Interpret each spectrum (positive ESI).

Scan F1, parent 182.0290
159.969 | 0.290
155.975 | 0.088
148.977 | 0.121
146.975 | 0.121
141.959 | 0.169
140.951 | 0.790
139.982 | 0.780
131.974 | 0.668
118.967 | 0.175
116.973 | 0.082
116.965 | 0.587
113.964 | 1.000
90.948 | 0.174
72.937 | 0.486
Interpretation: Reads as inorganic or metal-containing ion. RT = 68 s

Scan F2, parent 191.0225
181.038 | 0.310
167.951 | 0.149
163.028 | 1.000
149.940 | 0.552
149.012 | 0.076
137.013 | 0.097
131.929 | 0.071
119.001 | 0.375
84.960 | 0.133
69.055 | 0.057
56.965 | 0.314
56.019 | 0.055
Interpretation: Probably not a sample metabolite as such: calcium adduct ion, CaC5H11O5+. RT = 20 s

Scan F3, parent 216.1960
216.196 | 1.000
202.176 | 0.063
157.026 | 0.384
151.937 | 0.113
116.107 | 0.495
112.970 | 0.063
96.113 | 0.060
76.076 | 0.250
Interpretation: Ion C12H26NO2+, likely [M+H]+ of C12H25NO2; structure open. This scan alone may not settle the call. RT = 28 s.
Chance of each structure for C12H25NO2 [M+H]+: 1-(2-hydroxypropyl)-2,2,6,6-tetramethylpiperidin-4-ol, CC(O)CN1C(C)(C)CC(O)CC1(C)C: 0.32 | 1-(3-hydroxypropyl)-2,2,6,6-tetramethylpiperidin-4-ol, CC1(C)CC(O)CC(C)(C)N1CCCO (in silico): 0.04 | something else: 0.64
Peaks: 216.196 C12H26NO2+ precursor | 116.107 C6H14NO+ | 76.076 C3H10NO+

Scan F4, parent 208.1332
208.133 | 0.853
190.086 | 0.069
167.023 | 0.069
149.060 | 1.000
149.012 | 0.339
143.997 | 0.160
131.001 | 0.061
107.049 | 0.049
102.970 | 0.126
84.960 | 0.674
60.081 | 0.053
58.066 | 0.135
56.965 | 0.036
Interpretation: Tentative composition C12H18NO2+. The call may need more than this one scan. RT = 17 s

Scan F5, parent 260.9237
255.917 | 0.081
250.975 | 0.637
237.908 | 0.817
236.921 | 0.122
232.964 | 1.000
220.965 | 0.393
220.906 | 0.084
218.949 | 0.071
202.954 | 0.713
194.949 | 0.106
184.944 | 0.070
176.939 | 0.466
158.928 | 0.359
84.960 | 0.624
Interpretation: Reads as inorganic or metal-containing ion. RT = 15 s

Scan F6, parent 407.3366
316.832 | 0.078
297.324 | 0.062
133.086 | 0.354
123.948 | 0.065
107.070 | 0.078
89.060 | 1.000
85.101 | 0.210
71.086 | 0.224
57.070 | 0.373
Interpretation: [M+H]+ of C22H46O6; probably Laureth-5, CCCCCCCCCCCCOCCOCCOCCOCCOCCO or a near isomer. Class: Organooxygen compounds. RT = 429 s.
Chance of each structure for C22H46O6 [M+H]+: Laureth-5, CCCCCCCCCCCCOCCOCCOCCOCCOCCO: 0.88 | something else: 0.12
Peaks: 107.070 C4H11O3+ | 85.101 C6H13+ | 71.086 C5H11+ | 57.070 C4H9+

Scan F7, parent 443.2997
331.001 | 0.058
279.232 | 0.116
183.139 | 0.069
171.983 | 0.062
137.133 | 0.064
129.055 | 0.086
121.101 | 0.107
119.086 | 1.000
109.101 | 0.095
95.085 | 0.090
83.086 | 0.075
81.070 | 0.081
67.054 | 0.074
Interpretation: Ranked ion formulas (unconfirmed): C24H43O7+ (89% of fragment height). If right, neutral C24H42O7, [M+H]+. Under C24H43O7+: peaks explained: 279.232 C18H31O2+, 183.139 C11H19O2+, 137.133 C10H17+, 129.055 C6H9O3+, 121.101 C9H13+, 119.086 C9H11+, 109.101 C8H13+, 95.085 C7H11+, 83.086 C6H11+, 81.070 C6H9+, 67.054 C5H7+. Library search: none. RT = 368 s

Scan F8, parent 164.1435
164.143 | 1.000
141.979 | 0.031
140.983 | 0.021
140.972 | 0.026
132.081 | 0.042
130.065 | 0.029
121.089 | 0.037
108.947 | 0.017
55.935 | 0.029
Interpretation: Tentative composition C11H18N+. This scan alone may not settle the call. RT = 35 s

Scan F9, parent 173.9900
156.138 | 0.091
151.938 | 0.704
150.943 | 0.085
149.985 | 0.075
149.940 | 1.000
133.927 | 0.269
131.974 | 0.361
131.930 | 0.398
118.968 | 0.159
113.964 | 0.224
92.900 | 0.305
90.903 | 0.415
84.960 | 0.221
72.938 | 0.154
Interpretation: Reads as inorganic or metal-containing ion. RT = 21 s

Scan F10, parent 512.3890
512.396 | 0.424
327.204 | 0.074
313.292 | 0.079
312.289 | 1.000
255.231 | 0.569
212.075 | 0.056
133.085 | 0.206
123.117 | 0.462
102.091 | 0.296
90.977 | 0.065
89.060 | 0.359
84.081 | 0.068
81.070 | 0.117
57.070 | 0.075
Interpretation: Formula: undetermined. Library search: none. RT = 402 s

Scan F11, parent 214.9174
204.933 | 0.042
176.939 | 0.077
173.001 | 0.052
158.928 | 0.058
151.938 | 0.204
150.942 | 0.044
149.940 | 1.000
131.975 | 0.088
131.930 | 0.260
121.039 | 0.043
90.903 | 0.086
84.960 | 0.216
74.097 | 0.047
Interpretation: Reads as inorganic or metal-containing ion. RT = 228 s

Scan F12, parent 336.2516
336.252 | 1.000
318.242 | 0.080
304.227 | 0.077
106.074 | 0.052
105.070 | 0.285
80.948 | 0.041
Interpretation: Neutral losses: H2O to 318.242. Formula: undetermined. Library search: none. RT = 300 s

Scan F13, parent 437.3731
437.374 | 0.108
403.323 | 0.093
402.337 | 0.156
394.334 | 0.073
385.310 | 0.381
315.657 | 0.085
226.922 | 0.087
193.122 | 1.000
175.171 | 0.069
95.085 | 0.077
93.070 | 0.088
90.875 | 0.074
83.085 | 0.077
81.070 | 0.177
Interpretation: Tentative composition C26H49N2O3+. This scan alone may not settle the call. RT = 378 s.
Peaks: 437.374 C26H49N2O3+ precursor | 402.337 C26H44NO2+ (loss of H2O + NH3) | 193.122 C12H17O2+ | 95.085 C7H11+ | 93.070 C7H9+ | 83.085 C6H11+ | 81.070 C6H9+

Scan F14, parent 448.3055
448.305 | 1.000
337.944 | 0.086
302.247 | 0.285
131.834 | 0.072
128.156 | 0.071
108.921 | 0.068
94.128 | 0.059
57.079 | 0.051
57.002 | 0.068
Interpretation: Tentative composition C26H42NO5+. RT = 297 s

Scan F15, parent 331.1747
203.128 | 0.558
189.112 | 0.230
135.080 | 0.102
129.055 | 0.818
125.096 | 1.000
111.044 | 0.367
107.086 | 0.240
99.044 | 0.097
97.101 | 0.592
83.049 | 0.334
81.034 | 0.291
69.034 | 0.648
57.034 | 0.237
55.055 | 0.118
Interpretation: Ion C16H27O7+, likely [M+H]+ of C16H26O7; structure open. RT = 224 s.
Chance of each structure for C16H26O7 [M+H]+: COC(=O)CCCCCCCC(=O)OC1COC2C(O)COC12 (in silico): 0.19 | something else: 0.81
Peaks: 203.128 C10H19O4+ | 189.112 C9H17O4+ | 135.080 C9H11O+ | 129.055 C6H9O3+ | 125.096 C8H13O+ | 111.044 C6H7O2+ | 107.086 C8H11+ | 99.044 C5H7O2+ | 97.101 C7H13+ | 83.049 C5H7O+ | 81.034 C5H5O+ | 69.034 C4H5O+ | 57.034 C3H5O+ | 55.055 C4H7+

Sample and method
Acquired on: Q Exactive
Run type: blank
Method: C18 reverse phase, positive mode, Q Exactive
Study: ONR Primary - Rat - plasma
Tags: GNPS, ONR, sleep, metabolomics
